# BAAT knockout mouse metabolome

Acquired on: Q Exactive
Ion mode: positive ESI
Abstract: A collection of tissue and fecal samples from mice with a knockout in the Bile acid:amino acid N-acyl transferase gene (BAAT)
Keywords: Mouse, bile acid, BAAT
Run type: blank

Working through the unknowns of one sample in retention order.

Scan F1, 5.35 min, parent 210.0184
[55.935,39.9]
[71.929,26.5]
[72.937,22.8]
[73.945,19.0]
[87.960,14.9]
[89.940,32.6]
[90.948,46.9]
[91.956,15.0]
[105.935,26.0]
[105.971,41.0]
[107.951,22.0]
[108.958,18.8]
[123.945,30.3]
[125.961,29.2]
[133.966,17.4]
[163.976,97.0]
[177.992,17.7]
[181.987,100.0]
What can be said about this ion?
Likely inorganic or metal-containing ion.

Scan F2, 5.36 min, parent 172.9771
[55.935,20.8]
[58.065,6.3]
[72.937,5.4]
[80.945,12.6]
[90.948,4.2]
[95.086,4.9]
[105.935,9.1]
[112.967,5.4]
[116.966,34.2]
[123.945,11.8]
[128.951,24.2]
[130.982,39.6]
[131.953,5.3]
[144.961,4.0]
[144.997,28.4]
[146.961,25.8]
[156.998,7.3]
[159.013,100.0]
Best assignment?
Likely inorganic or metal-containing ion.

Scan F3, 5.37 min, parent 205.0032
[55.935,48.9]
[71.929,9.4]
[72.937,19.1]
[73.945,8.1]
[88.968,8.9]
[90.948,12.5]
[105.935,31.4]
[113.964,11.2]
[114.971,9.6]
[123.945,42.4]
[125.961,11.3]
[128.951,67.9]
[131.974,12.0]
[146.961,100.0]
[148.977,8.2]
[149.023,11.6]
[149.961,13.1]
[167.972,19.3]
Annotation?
Likely inorganic or metal-containing ion.

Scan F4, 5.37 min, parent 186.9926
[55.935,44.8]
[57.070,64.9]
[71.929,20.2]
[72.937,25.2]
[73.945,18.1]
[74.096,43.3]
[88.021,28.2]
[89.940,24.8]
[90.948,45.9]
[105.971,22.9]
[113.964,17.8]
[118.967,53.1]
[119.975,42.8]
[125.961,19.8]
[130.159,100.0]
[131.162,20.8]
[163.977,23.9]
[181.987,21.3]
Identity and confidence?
Likely inorganic or metal-containing ion. A better scan would help confirm this.

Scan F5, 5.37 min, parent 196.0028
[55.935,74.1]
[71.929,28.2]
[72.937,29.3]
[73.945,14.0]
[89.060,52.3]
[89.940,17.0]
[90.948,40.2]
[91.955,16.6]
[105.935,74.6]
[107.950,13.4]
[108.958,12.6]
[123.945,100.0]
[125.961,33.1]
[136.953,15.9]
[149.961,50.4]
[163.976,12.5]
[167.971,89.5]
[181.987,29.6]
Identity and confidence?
Likely inorganic or metal-containing ion.

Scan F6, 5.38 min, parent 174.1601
[56.942,7.9]
[58.065,5.4] "C3H8N+"
[72.937,12.7]
[86.096,9.6] "C5H12N+ loss of C3H8N2O"
[90.948,7.0]
[103.123,8.8] "C5H15N2+ loss of C3H5NO"
[113.964,32.3]
[129.102,100.0] "C6H13N2O+ loss of C2H7N"
[131.974,27.9]
[159.969,6.6]
[174.160,8.8] "precursor"
Annotation?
Composition C8H20N3O+; not identified further. A better scan would help confirm this.
Structure candidates for C8H19N3O [M+H]+, most likely first: 18% 1-[3-(dimethylamino)propyl]-3-ethylurea, CCNC(=O)NCCCN(C)C; 82% none of these

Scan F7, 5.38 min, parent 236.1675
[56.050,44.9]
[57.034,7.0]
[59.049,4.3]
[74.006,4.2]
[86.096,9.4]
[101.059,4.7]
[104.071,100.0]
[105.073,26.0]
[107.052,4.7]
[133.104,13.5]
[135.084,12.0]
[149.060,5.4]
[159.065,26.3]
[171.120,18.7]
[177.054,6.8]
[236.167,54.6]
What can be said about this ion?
Ranked ion formulas (unconfirmed): C11H26NO2S+ (score 0.74, explains 83%). The first would be C11H25NO2S as [M+H]+. Under C11H26NO2S+: assigned ions: 171.120 C10H19S+, 135.084 C6H15OS+, 133.104 C7H17S+, 107.052 C4H11OS+, 104.071 C4H10NO2+, 101.059 C5H9O2+, 86.096 C5H12N+, 74.006 C2H4NS+, 59.049 C3H7O+, 57.034 C3H5O+, 56.050 C3H6N+.

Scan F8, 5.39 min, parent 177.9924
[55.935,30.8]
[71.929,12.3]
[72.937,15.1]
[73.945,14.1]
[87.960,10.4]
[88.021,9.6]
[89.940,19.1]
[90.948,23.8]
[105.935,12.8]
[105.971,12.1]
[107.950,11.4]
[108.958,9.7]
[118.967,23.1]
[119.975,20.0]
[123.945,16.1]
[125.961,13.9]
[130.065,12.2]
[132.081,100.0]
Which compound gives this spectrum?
Likely inorganic or metal-containing ion.

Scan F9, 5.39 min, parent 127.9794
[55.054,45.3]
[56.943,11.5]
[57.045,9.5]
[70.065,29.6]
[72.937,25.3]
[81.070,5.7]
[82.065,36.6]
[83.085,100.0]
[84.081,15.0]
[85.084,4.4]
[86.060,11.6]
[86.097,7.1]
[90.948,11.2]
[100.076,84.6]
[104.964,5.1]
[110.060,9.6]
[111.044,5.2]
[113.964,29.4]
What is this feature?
Unassigned.

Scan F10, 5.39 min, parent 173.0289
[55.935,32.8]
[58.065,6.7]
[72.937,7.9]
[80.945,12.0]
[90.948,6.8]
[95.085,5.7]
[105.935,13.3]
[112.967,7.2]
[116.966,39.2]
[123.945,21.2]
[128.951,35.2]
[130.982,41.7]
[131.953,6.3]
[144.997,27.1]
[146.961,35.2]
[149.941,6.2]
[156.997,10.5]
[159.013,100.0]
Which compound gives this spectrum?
Likely inorganic or metal-containing ion. A better scan would help confirm this.

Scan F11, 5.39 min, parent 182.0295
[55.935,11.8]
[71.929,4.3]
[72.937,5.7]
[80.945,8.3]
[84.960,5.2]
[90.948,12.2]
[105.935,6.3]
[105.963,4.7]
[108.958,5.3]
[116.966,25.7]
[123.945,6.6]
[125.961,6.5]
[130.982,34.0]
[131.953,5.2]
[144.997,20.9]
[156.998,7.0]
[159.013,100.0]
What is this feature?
Likely inorganic or metal-containing ion.

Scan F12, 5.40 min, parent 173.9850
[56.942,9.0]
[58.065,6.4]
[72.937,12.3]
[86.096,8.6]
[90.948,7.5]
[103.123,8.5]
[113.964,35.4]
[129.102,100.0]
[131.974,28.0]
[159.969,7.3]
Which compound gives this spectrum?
Likely iron adduct ion: FeC4H8NO3+.

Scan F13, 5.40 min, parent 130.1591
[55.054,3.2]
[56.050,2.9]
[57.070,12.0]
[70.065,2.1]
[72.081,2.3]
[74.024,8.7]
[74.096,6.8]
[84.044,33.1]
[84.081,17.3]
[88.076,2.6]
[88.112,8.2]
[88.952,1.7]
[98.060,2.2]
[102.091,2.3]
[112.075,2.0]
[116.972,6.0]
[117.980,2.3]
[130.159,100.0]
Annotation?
Composition C8H20N+; not identified further.

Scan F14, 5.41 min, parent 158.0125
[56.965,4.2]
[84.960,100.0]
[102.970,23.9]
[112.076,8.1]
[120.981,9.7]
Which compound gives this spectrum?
Likely inorganic or metal-containing ion.

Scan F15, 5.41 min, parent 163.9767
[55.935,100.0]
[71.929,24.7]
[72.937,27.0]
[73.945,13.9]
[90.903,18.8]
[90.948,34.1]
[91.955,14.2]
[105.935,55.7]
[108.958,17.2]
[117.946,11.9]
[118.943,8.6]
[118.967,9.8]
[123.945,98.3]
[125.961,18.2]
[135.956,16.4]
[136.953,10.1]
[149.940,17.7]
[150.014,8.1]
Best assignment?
Likely inorganic or metal-containing ion.

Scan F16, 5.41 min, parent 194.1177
[58.065,21.0] "C3H8N+"
[59.049,11.8] "C3H7O+"
[82.933,4.8]
[107.049,18.8] "C7H7O+ loss of C4H9NO"
[117.979,5.0]
[120.081,14.0] "C8H10N+ loss of C3H6O2"
[121.950,4.6]
[135.044,100.0] "C8H7O2+ loss of C3H9N"
[142.978,5.7]
[149.059,6.2] "C9H9O2+ loss of C2H7N"
[165.976,4.4]
[170.973,10.1]
[194.117,97.5] "precursor"
Best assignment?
Tentatively (4-carboxyphenyl)methyl-trimethylazanium, C[N+](C)(C)Cc1ccc(C(=O)O)cc1 (C11H16NO2, [M]+).
Structure candidates for C11H16NO2 [M]+, most likely first: 54% (4-carboxyphenyl)methyl-trimethylazanium, C[N+](C)(C)Cc1ccc(C(=O)O)cc1; 6% (3-carboxyphenyl)methyl-trimethylazanium, C[N+](C)(C)Cc1cccc(C(=O)O)c1; 40% none of these

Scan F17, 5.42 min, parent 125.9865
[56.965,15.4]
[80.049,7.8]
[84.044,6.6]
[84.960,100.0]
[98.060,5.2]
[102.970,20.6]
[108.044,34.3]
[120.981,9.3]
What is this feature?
Likely calcium adduct ion: CaC3H4NO2+.

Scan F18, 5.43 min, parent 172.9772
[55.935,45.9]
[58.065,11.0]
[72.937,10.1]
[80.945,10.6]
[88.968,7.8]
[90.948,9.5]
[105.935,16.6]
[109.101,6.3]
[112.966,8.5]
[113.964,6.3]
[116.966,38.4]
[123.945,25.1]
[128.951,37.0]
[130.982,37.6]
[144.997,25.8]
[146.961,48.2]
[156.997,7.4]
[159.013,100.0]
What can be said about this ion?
Likely inorganic or metal-containing ion.

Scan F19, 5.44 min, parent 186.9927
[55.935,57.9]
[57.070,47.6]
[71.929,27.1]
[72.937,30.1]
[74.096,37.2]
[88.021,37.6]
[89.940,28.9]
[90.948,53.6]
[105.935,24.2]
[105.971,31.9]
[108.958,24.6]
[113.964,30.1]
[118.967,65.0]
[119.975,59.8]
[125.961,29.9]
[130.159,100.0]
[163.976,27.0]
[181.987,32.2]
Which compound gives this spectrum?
Likely inorganic or metal-containing ion.

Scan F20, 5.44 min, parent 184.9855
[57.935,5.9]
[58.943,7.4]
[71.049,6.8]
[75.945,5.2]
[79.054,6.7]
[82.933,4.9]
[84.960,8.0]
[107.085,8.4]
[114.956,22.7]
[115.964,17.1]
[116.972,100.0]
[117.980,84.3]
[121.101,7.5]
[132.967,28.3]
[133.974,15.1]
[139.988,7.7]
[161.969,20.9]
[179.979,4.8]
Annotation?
Likely inorganic or metal-containing ion.

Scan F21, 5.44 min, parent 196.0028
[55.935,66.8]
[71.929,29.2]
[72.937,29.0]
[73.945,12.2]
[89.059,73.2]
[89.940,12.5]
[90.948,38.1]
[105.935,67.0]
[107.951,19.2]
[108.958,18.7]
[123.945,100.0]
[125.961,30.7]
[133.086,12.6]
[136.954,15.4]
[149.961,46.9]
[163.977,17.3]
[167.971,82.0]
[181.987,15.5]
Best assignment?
Likely inorganic or metal-containing ion.

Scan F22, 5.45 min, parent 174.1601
[56.942,6.5]
[58.065,5.2] "C3H8N+"
[72.937,10.7]
[86.096,8.9] "C5H12N+ loss of C3H8N2O"
[90.948,5.9]
[103.123,6.5] "C5H15N2+ loss of C3H5NO"
[113.964,31.5]
[129.102,100.0] "C6H13N2O+ loss of C2H7N"
[131.974,24.0]
[159.969,5.3]
[174.160,9.1] "precursor"
What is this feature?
Composition C8H20N3O+; not identified further. A better scan would help confirm this.
Structure candidates for C8H19N3O [M+H]+, most likely first: 18% 1-[3-(dimethylamino)propyl]-3-ethylurea, CCNC(=O)NCCCN(C)C; 82% none of these

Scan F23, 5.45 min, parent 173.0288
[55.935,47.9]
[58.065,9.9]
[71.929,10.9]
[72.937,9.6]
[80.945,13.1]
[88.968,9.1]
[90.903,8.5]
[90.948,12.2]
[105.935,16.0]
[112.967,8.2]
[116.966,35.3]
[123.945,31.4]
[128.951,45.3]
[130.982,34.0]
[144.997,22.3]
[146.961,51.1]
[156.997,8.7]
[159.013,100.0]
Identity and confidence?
Likely inorganic or metal-containing ion.

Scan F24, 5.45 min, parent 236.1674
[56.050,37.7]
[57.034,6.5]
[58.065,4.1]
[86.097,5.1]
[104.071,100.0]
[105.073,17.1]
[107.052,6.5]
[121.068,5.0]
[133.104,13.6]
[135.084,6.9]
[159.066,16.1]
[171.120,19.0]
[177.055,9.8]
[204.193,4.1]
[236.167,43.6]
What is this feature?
Ranked ion formulas (unconfirmed): C11H26NO2S+ (score 0.74, explains 74%). The first would be C11H25NO2S as [M+H]+. Under C11H26NO2S+: fragment formulas: 171.120 C10H19S+, 135.084 C6H15OS+, 133.104 C7H17S+, 121.068 C5H13OS+, 107.052 C4H11OS+, 104.071 C4H10NO2+, 86.097 C5H12N+, 58.065 C3H8N+, 57.034 C3H5O+, 56.050 C3H6N+.

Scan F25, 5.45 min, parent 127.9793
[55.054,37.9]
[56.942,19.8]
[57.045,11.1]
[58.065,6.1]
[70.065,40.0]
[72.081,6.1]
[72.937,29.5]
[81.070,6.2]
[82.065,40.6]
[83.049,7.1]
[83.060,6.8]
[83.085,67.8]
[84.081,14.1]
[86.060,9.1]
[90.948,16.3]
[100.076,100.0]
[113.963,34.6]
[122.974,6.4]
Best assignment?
No confident match or formula.
